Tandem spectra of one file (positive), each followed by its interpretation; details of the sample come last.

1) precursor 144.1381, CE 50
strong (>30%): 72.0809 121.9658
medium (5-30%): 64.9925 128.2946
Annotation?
Likely formula C8H17NO ([M+H]+, ion C8H18NO+). Estimated probability 0.79. The spectrum may be mixed. tR 0.4 min.

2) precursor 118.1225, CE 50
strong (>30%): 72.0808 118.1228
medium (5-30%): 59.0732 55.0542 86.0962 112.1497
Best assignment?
Mass differences fit C2H6O to 72.0808. Ion formula C6H16NO+; adduct and structure open. Likely class: Organonitrogen compounds. A better scan would help confirm this. Estimated probability 0.98. The spectrum may be mixed. tR 0.5 min.

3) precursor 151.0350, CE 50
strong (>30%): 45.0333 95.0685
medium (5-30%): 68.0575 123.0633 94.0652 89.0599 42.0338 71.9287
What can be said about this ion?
Unassigned. The spectrum may be mixed. tR 1.0 min.

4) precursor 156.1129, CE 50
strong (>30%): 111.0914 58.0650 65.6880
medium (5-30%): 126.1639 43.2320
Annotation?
Mass differences fit CH3NO to 111.0914. Likely formula C7H13N3O ([M+H]+, ion C7H14N3O+). Likely class: Carboxylic acids and derivatives. Estimated probability 0.85. tR 1.0 min.

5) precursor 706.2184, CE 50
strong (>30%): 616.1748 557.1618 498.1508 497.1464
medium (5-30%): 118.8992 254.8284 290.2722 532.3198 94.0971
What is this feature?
Candidate ion formulas, none certain: C37H37N3NaO8S+, score 0.18. tR 1.5 min.

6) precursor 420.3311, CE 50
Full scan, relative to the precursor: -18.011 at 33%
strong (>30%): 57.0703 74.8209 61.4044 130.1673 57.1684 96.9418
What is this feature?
Best ion formula, uncertain: C22H46NO6+. Much of the strong signal is not assigned to this ion. tR 2.2 min.

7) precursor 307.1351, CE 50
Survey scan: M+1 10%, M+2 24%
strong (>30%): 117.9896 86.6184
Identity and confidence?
Best ion formula, uncertain: C11H24NaO8+. This ion alone may not settle the call. Estimated probability 0.64. tR 2.9 min.

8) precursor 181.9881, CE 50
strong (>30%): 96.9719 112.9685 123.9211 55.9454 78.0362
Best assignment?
Likely inorganic or metal-containing ion. Estimated probability 0.65. tR 3.5 min.

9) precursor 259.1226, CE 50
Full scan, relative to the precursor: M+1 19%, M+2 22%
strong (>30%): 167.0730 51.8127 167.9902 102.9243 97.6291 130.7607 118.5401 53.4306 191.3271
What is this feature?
Best ion formula, uncertain: C18H15N2+. Much of the strong signal is not assigned to this ion. tR 3.5 min.

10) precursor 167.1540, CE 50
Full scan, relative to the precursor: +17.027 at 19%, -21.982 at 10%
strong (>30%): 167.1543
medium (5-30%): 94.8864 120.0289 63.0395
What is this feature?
Best ion formula, uncertain: C10H19N2+. tR 4.0 min.

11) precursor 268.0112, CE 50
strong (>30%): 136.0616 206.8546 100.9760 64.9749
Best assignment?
Likely inorganic or metal-containing ion. Estimated probability 0.65. The spectrum may be mixed. tR 4.9 min.

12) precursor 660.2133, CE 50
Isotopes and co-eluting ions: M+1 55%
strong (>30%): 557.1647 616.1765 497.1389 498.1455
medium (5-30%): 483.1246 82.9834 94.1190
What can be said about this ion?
Candidate ion formulas, none certain: C39H35FN3O2S2+, score 0.28. tR 5.1 min.

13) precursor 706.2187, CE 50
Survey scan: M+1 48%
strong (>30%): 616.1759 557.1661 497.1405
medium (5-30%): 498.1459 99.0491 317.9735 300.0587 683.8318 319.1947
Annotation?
Candidate ion formulas, none certain: C37H37N3NaO8S+, score 0.16. tR 5.2 min.

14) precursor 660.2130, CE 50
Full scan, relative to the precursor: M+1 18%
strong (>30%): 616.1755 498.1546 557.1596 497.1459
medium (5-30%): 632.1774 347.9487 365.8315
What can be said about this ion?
Candidate ion formulas, none certain: C20H44N3O17P2+, score 0.41. tR 5.4 min.

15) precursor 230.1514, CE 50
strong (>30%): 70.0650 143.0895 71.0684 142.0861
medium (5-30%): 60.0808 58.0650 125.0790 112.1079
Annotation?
Unknown. The spectrum may be mixed. tR 6.1 min.

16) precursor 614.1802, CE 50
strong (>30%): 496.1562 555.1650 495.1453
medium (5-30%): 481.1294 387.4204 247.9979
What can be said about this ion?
Unassigned. The spectrum may be mixed. tR 6.2 min.

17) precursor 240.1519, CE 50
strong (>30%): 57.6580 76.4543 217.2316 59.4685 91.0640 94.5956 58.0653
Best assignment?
Best ion formula, uncertain: C10H23O6+. What was isolated is the M+1 isotope of that ion. The spectrum may be mixed. tR 6.3 min.

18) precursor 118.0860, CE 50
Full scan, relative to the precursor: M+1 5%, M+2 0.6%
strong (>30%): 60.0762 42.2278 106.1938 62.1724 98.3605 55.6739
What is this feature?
Best ion formula, uncertain: C5H12NO2+. Possibly formed in the source. Much of the strong signal is not assigned to this ion. tR 6.5 min.

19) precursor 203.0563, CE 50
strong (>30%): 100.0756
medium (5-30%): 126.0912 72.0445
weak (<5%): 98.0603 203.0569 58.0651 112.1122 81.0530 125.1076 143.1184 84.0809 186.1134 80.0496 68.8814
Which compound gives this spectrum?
Best ion formula, uncertain: C8H12NO3S+. What was isolated is the M+1 isotope of that ion. Estimated probability 0.80. The spectrum may be mixed. tR 6.9 min.

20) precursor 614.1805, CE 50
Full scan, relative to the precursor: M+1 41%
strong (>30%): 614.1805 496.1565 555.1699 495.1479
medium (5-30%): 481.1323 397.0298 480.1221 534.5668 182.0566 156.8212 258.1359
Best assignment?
Not annotated. tR 6.9 min.

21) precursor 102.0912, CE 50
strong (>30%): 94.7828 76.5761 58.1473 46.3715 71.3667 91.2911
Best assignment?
Ion formula C5H12NO+; adduct and structure open. A better scan would help confirm this. The spectrum may be mixed. tR 7.5 min.

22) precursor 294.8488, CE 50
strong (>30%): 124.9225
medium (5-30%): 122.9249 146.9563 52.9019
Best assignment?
Likely inorganic or metal-containing ion. Estimated probability 0.65. The spectrum may be mixed. tR 7.8 min.

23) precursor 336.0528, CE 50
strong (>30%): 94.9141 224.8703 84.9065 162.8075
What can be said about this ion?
Likely inorganic or metal-containing ion. Estimated probability 0.65. tR 8.4 min.

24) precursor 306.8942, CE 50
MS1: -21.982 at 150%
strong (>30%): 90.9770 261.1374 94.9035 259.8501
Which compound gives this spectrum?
Likely inorganic or metal-containing ion. Estimated probability 0.65. tR 8.7 min.

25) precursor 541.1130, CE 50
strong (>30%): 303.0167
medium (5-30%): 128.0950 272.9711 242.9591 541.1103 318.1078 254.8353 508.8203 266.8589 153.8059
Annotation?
Candidate ion formulas, none certain: C14H31NaO18P+, score 0.09. tR 9.7 min.

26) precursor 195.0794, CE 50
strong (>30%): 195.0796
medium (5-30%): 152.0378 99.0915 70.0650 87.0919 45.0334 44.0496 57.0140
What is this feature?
[M+H]+ of C6H14N2O3S, probably 2-piperazin-1-ylethanesulfonic acid, O=S(=O)(O)CCN1CCNCC1. Likely class: Diazinanes. Estimated probability 0.75. tR 9.7 min.
Chance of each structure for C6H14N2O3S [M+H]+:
  2-piperazin-1-ylethanesulfonic acid, O=S(=O)(O)CCN1CCNCC1 0.75
  other 0.25

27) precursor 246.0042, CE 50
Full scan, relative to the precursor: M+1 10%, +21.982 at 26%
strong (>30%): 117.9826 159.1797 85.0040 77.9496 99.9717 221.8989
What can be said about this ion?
Likely inorganic or metal-containing ion. Estimated probability 0.65. tR 11.0 min.

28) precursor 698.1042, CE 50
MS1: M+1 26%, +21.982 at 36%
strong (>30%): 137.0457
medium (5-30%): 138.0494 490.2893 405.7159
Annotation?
Ion formula C20H27N8O16P2+; adduct and structure open. What was isolated is the M+1 isotope of that ion. Estimated probability 0.97. tR 11.8 min.

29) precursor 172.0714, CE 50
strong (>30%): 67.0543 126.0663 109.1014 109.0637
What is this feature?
Mass differences fit CH2O2 to 126.0663. Likely formula C6H9N3O3 ([M+H]+, ion C6H10N3O3+). Estimated probability 0.75. The spectrum may be mixed. tR 12.3 min.
Chance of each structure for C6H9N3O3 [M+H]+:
  2-amino-3-(1-hydroxyimidazol-4-yl)propanoic acid, NC(Cc1cn(O)cn1)C(=O)O 0.05
  2-amino-3-(3-hydroxyimidazol-4-yl)propanoic acid, NC(Cc1cncn1O)C(=O)O 0.04
  2-amino-3-(4-hydroxy-1H-imidazol-5-yl)propanoic acid, NC(Cc1[nH]cnc1O)C(=O)O 0.04
  other 0.87

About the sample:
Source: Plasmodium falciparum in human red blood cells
MS platform: Thermo Orbitrap Exploris 240
Time: 8 h
Material: red blood cells
Dose: 41 µM
Health: infected
Strain: PfD7-GFP
Run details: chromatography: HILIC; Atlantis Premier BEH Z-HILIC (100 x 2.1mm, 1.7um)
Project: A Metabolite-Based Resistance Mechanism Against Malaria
